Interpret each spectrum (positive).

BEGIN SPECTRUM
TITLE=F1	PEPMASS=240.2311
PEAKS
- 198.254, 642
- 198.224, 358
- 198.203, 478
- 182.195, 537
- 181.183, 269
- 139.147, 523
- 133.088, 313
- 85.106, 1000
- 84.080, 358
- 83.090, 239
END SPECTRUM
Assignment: By mass alone: 139.147 C10H19+, 84.080 C5H10N+. Often a marker: 84.080 (lysine or pipecolate immonium); isomers are possible. RT 601 s.

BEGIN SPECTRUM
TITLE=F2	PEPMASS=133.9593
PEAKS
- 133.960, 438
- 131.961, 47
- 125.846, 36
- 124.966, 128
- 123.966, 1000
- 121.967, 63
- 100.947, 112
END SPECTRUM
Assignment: Reads as inorganic or metal-containing ion. Estimated probability 0.80. RT 605 s.

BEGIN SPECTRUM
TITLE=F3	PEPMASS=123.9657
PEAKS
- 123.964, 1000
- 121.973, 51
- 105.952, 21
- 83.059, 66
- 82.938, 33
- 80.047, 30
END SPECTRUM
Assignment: Reads as inorganic or metal-containing ion. A better scan would help confirm this. Estimated probability 0.71. RT 611 s.

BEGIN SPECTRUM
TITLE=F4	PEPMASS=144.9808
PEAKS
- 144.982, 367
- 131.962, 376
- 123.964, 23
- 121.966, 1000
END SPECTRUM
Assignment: Reads as inorganic or metal-containing ion. Estimated probability 0.80. RT 613 s.

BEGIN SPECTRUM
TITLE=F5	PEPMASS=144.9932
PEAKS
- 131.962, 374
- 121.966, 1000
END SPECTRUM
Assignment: Reads as inorganic or metal-containing ion. Estimated probability 0.80. RT 614 s.

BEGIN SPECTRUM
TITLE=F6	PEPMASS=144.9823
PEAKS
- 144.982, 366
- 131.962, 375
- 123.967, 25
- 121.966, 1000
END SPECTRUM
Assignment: Reads as inorganic or metal-containing ion. Estimated probability 0.80. RT 615 s.

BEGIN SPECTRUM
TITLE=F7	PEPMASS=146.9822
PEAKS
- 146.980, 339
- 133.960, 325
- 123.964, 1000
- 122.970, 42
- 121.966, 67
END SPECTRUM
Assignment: Reads as inorganic or metal-containing ion. Estimated probability 0.80. RT 616 s.

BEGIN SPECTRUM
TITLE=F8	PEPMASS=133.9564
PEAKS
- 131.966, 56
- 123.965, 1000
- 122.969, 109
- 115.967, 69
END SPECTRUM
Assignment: Reads as inorganic or metal-containing ion. A better scan would help confirm this. Estimated probability 0.59. RT 617 s.

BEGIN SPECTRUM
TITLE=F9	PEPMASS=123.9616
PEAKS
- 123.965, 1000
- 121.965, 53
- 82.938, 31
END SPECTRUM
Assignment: Reads as inorganic or metal-containing ion. A better scan would help confirm this. Estimated probability 0.71. RT 618 s.

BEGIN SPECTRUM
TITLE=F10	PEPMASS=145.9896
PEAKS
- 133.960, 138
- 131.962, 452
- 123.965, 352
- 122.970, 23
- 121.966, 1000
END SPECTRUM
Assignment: Reads as inorganic or metal-containing ion. Estimated probability 0.80. RT 621 s.

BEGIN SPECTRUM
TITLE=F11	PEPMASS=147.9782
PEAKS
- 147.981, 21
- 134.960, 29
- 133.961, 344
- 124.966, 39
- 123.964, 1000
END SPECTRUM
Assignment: Reads as inorganic or metal-containing ion. Estimated probability 0.80. RT 622 s.

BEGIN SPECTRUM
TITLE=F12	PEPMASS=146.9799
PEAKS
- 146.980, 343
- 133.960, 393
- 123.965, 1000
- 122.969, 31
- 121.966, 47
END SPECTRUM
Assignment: Reads as inorganic or metal-containing ion. Estimated probability 0.80. RT 626 s.

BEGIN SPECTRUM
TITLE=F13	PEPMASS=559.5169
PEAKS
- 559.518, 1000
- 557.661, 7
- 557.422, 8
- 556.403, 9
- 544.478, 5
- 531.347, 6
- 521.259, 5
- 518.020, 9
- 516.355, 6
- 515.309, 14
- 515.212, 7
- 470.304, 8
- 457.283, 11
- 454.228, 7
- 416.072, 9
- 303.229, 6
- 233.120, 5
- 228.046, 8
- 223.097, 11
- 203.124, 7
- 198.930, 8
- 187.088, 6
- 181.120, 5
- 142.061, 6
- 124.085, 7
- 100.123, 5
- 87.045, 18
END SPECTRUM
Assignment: Best ion formula, uncertain: C34H68N2NaO2+. This ion alone may not settle the call. RT 628 s.

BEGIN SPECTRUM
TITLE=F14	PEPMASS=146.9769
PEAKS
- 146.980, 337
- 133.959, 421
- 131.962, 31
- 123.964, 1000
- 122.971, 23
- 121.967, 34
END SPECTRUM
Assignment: Reads as inorganic or metal-containing ion. Estimated probability 0.80. RT 628 s.

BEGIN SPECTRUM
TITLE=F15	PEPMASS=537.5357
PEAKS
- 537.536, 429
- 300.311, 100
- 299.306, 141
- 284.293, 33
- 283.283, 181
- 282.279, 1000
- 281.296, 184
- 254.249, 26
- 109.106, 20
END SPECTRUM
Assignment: Likely formula C34H68N2O2 ([M+H]+, ion C34H69N2O2+). A better scan would help confirm this. Estimated probability 0.93. RT 629 s.
Chance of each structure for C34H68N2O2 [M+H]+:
  N-[2-(hexadecanoylamino)ethyl]hexadecanamide, CCCCCCCCCCCCCCCC(=O)NCCNC(=O)CCCCCCCCCCCCCCC 0.45
  something else 0.55
Assigned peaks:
  m/z 537.536 precursor
  m/z 299.306 C18H39N2O+
  m/z 282.279 C18H36NO+

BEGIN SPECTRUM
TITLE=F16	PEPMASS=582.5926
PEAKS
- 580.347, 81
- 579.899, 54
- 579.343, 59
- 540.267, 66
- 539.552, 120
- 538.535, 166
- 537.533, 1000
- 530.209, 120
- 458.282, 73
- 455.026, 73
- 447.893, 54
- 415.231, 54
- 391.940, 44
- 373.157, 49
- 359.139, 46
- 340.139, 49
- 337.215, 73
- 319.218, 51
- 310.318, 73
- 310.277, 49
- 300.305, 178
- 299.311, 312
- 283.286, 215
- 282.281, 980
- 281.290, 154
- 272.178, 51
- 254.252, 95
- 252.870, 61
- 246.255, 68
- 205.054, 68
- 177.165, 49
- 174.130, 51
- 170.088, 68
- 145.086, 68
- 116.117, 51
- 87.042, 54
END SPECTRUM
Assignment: Best ion formula, uncertain: C36H76N3O2+. A better scan would help confirm this. RT 630 s.

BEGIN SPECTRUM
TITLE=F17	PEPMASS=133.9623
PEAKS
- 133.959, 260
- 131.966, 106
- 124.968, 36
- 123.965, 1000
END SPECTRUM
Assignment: Reads as inorganic or metal-containing ion. A better scan would help confirm this. Estimated probability 0.75. RT 630 s.

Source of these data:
Organism or sample type: Homo sapiens
Mass spectrometer: maXis impact HD
Preparation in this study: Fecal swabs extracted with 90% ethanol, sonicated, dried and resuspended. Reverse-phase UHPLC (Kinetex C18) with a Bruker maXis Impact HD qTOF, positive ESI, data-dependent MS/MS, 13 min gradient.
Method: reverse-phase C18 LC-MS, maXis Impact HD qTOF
Material: stool (fecal swab)
Extract: 90% ethanol-water
Dataset: American Gut Phase 1 - Metabolomics
